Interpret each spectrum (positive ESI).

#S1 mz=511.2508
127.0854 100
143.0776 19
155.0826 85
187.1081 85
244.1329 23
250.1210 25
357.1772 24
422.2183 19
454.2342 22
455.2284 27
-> [M+H]+ of C22H34N6O8; a weak lead is CC(NC(=O)C1CCCN1C(=O)CNC(=O)C1CC(O)CN1C(=O)C1CCCN1C(=O)CN)C(=O)O or something close to it. This scan alone may not settle the call. Confidence 0.50. tR 1.3 min.
Chance of each structure for C22H34N6O8 [M+H]+: CC(NC(=O)C1CCCN1C(=O)CNC(=O)C1CC(O)CN1C(=O)C1CCCN1C(=O)CN)C(=O)O: 0.28 | other: 0.72
Fragment ions: 127.0854 C6H11N2O+ | 187.1081 C8H15N2O3+ | 244.1329 C15H18NO2+ | 250.1210 C17H16NO+

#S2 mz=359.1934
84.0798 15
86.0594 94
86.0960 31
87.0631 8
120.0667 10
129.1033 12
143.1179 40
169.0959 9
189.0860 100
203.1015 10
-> Best ion formula, uncertain: C15H27N4O6+. This scan alone may not settle the call. Confidence 0.77. tR 1.3 min.
Chance of each structure for C15H26N4O6 [M+H]+: CCC(C)C(NC(=O)CNC(=O)CNC(=O)C(C)NC(C)=O)C(=O)O (in silico): 0.08 | COC(=O)C(C)NC(=O)C(C)NC(=O)C(C)NC(=O)C(C)NC(C)=O: 0.03 | other: 0.89
Fragment ions: 84.0798 C5H10N+ | 86.0594 C4H8NO+ | 86.0960 C5H12N+ | 143.1179 C7H15N2O+ | 169.0959 C8H13N2O2+ | 189.0860 C7H13N2O4+ | 203.1015 C8H15N2O4+

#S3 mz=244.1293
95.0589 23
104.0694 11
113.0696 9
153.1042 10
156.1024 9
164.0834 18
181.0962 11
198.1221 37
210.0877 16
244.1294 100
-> Ion formula C10H18N3O4+; adduct and structure open. This scan alone may not settle the call. tR 1.3 min.

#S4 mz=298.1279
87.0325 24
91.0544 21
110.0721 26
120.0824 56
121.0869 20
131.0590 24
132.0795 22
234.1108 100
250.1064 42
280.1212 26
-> Best ion formula, uncertain: C14H20NO6+. Confidence 0.73. tR 1.3 min.
Fragment ions: 91.0544 C7H7+ | 132.0795 C9H10N+ | 234.1108 C13H16NO3+ (CH2O2 + H2O lost) | 250.1064 C13H16NO4+ (CH4O2 lost)

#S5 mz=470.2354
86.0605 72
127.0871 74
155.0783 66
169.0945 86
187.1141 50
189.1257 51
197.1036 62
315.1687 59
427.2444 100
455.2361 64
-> Fragments with one fitting formula: 127.0871 C6H11N2O+, 86.0605 C4H8NO+. tR 1.3 min.

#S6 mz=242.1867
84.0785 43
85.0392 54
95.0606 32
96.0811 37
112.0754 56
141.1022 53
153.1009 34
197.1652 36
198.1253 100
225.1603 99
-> Best ion formula, uncertain: C12H24N3O2+. Confidence 0.50. tR 1.3 min.
Fragment ions: 85.0392 C3H5N2O+ | 95.0606 C5H7N2+ | 96.0811 C6H10N+ | 112.0754 C6H10NO+ | 141.1022 C7H13N2O+ | 153.1009 C8H13N2O+ (C4H11NO lost) | 197.1652 C11H21N2O+ (CH3NO lost) | 225.1603 C12H21N2O2+ (NH3 lost)

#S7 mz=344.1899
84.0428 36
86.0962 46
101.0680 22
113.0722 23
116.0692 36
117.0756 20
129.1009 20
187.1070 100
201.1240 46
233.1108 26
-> Best ion formula, uncertain: C13H30NO9+. This spectrum alone may not be enough to confirm it. Some main peaks are unassigned, so the spectrum may be mixed. tR 1.4 min.

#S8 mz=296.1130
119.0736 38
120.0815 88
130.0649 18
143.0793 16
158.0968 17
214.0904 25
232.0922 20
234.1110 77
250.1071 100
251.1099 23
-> [M+H]+ of C14H17NO6; best candidate, uncertain: 2-[[(1R)-1-carboxy-2-phenylethyl]amino]pentanedioic acid, O=C(O)CCC(NC(Cc1ccccc1)C(=O)O)C(=O)O. This scan alone may not settle the call. Confidence 0.59. tR 1.4 min.
Chance of each structure for C14H17NO6 [M+H]+: 2-[[(1R)-1-carboxy-2-phenylethyl]amino]pentanedioic acid, O=C(O)CCC(NC(Cc1ccccc1)C(=O)O)C(=O)O: 0.59 | other: 0.41
Fragment ions: 119.0736 C8H9N+• | 130.0649 C9H8N+ | 158.0968 C11H12N+ | 234.1110 C13H16NO3+ (CH2O3 lost) | 250.1071 C13H16NO4+ (CH2O2 lost)

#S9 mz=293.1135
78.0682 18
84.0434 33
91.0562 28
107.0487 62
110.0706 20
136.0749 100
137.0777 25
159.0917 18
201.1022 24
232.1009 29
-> C14H17N2O5+; most likely C14H16N2O5 as [M+H]+. No structure assigned. tR 1.5 min.

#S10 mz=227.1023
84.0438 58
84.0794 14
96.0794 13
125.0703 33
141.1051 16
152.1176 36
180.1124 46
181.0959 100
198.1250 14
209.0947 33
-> Ion formula C10H15N2O4+; adduct and structure open. tR 1.5 min.

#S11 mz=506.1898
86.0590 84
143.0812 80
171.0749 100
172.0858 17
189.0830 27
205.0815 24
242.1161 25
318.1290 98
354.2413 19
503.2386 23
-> Fragments with one fitting formula: 172.0858 C10H10N3+, 143.0812 C6H11N2O2+, 86.0590 C4H8NO+. tR 1.5 min.

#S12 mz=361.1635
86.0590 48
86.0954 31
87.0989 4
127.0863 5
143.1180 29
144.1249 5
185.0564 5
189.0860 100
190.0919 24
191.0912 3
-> Fragments with one fitting formula: 143.1180 C7H15N2O+, 86.0954 C5H12N+, 86.0590 C4H8NO+. tR 1.6 min.

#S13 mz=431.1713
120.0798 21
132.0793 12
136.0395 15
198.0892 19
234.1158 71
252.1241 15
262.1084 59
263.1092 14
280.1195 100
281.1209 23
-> Fragments with one fitting formula: 120.0798 C8H10N+. tR 1.6 min.

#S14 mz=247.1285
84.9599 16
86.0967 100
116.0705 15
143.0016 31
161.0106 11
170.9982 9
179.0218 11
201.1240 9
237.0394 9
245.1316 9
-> Best ion formula, uncertain: C10H19N2O5+. Confidence 0.53. tR 1.6 min.
Chance of each structure for C10H18N2O5 [M+H]+: Ile-Asp, CCC(C)C(N)C(=O)NC(CC(=O)O)C(=O)O: 0.13 | Leu-Asp, CC(C)CC(N)C(=O)NC(CC(=O)O)C(=O)O: 0.05 | other: 0.82
Fragment ions: 86.0967 C5H12N+ | 116.0705 C5H10NO2+ | 201.1240 C9H17N2O3+ (CH2O2 lost)

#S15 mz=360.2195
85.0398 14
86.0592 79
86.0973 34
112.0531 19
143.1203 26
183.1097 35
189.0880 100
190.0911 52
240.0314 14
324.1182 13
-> Best ion formula, uncertain: C21H30NO4+. This scan alone may not settle the call. Some main peaks are unassigned, so the spectrum may be mixed. tR 1.6 min.

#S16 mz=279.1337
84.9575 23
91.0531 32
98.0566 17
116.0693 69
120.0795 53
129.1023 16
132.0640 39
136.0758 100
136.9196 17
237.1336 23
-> [M+H]+ of C14H18N2O4; a weak lead is tyrosyl-proline, NC(Cc1ccc(O)cc1)C(=O)N1CCCC1C(=O)O or something close to it. tR 1.7 min.

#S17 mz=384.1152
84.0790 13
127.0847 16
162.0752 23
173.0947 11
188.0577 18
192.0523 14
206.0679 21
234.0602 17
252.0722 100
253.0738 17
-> [M+H]+ of C14H17N5O8, probably S-N6-succinyladenosine, O=C(O)CC(Nc1ncnc2c1ncn2C1OC(CO)C(O)C1O)C(=O)O. Confidence 0.87. tR 1.9 min.
Chance of each structure for C14H17N5O8 [M+H]+: S-N6-succinyladenosine, O=C(O)CC(Nc1ncnc2c1ncn2C1OC(CO)C(O)C1O)C(=O)O: 0.87 | other: 0.13
Fragment ions: 162.0752 C6H12NO4+ | 188.0577 C10H8N2O2+• | 192.0523 C9H8N2O3+• | 252.0722 C9H10N5O4+ (piece *n1cnc2c(NC(CC(=O)O)C(=O)O)ncnc21)

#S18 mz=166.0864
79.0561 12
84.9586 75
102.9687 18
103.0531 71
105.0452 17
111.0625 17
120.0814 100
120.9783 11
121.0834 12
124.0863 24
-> [M+H]+ of C9H11NO2, probably Phenylalanine, NC(Cc1ccccc1)C(=O)O. This scan alone may not settle the call. Confidence 0.85. tR 1.9 min.
Chance of each structure for C9H11NO2 [M+H]+: Phenylalanine, NC(Cc1ccccc1)C(=O)O: 0.85 | other: 0.15
Fragment ions: 103.0531 C8H7+ (CH5NO2 lost) | 120.0814 C8H10N+ phenylalanine immonium

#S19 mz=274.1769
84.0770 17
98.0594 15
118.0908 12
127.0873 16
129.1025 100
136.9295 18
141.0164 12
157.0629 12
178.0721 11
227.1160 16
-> Best ion formula, uncertain: C12H24N3O4+. This scan alone may not settle the call. tR 1.9 min.

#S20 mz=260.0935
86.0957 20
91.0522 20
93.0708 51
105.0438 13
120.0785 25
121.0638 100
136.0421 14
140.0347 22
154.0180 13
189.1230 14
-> Best ion formula, uncertain: C14H14NO4+. This scan alone may not settle the call. tR 1.9 min.

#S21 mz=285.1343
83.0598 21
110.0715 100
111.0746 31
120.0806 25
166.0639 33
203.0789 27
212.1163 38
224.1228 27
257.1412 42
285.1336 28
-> Best ion formula, uncertain: C15H17N4O2+. tR 2.0 min.

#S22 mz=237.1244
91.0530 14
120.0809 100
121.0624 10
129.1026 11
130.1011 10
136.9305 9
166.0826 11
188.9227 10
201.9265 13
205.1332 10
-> C12H17N2O3+; most likely C12H16N2O3 as [M+H]+. No structure assigned. This scan alone may not settle the call. Confidence 0.83. tR 2.0 min.
Chance of each structure for C12H16N2O3 [M+H]+: beta-Ala-Phe, NCCC(=O)NC(Cc1ccccc1)C(=O)O: 0.21 | Ala-phe, CC(N)C(=O)NC(Cc1ccccc1)C(=O)O: 0.18 | other: 0.61
Fragment ions: 91.0530 C7H7+ | 120.0809 C8H10N+ | 129.1026 C6H13N2O+

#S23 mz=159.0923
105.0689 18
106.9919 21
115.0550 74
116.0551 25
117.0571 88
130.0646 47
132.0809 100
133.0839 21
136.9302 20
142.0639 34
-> C10H11N2+; most likely C10H10N2 as [M+H]+. No structure assigned. This scan alone may not settle the call. Confidence 0.88. tR 2.1 min.
Chance of each structure for C10H10N2 [M+H]+: 1,2,3,4-tetrahydropyrrolo[2,3-b]indole, c1ccc2c3c([nH]c2c1)NCC3: 0.35 | 3-(aziridin-2-yl)-1H-indole, c1ccc2c(C3CN3)c[nH]c2c1: 0.13 | 2-(1H-indol-3-yl)ethanimine, N=CCc1c[nH]c2ccccc12: 0.07 | other: 0.45
Fragment ions: 105.0689 C8H9+ (C2H2N2 lost) | 117.0571 C8H7N+• | 130.0646 C9H8N+ (CH3N lost) | 132.0809 C9H10N+ (HCN lost) | 142.0639 C10H8N+ (NH3 lost)

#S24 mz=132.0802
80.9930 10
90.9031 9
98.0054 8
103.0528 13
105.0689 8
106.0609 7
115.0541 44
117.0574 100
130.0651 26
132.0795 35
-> Ion formula C9H10N+; adduct and structure open. This scan alone may not settle the call. Confidence 0.98. tR 2.1 min.
Fragment ions: 105.0689 C8H9+ (HCN lost) | 115.0541 C9H7+ (NH3 lost) | 117.0574 C8H7N+• | 132.0795 precursor

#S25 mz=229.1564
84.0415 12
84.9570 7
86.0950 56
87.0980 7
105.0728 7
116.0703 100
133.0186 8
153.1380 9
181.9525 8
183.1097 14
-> Unknown. tR 2.1 min.

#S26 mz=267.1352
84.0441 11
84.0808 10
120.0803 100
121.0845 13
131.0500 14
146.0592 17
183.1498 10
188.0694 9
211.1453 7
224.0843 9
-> C13H19N2O4+; most likely C13H18N2O4 as [M+H]+. No structure assigned. This scan alone may not settle the call. Confidence 0.80. tR 2.1 min.
Fragment ions: 84.0441 C4H6NO+ | 84.0808 C5H10N+ | 120.0803 C8H10N+ | 146.0592 C9H8NO+ | 183.1498 C10H19N2O+ (C3O3 lost) | 188.0694 C11H10NO2+ (C2H9NO2 lost)

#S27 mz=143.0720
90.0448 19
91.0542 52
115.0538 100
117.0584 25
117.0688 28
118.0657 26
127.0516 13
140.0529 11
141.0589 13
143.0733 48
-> Fragments with one fitting formula: 115.0538 C9H7+, 91.0542 C7H7+. tR 2.1 min.

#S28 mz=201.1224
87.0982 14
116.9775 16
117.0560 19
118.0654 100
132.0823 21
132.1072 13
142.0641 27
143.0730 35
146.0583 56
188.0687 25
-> Best ion formula, uncertain: C9H17N2O3+. This scan alone may not settle the call. Some main peaks are unassigned, so the spectrum may be mixed. tR 2.1 min.

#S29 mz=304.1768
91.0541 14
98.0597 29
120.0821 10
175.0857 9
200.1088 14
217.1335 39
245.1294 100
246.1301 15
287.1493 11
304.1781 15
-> Ion formula C15H22N5O2+; adduct and structure open. tR 2.1 min.

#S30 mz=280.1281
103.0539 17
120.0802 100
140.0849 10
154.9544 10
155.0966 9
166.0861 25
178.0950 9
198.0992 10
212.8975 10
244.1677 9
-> C13H18N3O4+; most likely C13H17N3O4 as [M+H]+. No structure assigned. This scan alone may not settle the call. Confidence 0.81. tR 2.1 min.
Chance of each structure for C13H17N3O4 [M+H]+: Gly-Gly-Phe, NCC(=O)NCC(=O)NC(Cc1ccccc1)C(=O)O: 0.13 | NNC(=O)CCC(=O)NC(Cc1ccccc1)C(=O)O (in silico): 0.03 | other: 0.84
Fragment ions: 103.0539 C8H7+ | 120.0802 C8H10N+ | 166.0861 C9H12NO2+ | 198.0992 C9H14N2O3+•

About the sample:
Sample origin: Lactobacillus gasseri
Acquired on: maXis
Study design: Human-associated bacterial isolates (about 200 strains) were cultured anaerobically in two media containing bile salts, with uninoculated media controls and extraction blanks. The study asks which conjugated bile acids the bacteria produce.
Strain: Lactobacillus gasseri EX336960VC06
Material: bacterial culture
Method: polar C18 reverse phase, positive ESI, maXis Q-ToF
Time: 72 h anaerobic incubation
Extract: methanol
Medium: fecal culture medium with bile salts
Dataset: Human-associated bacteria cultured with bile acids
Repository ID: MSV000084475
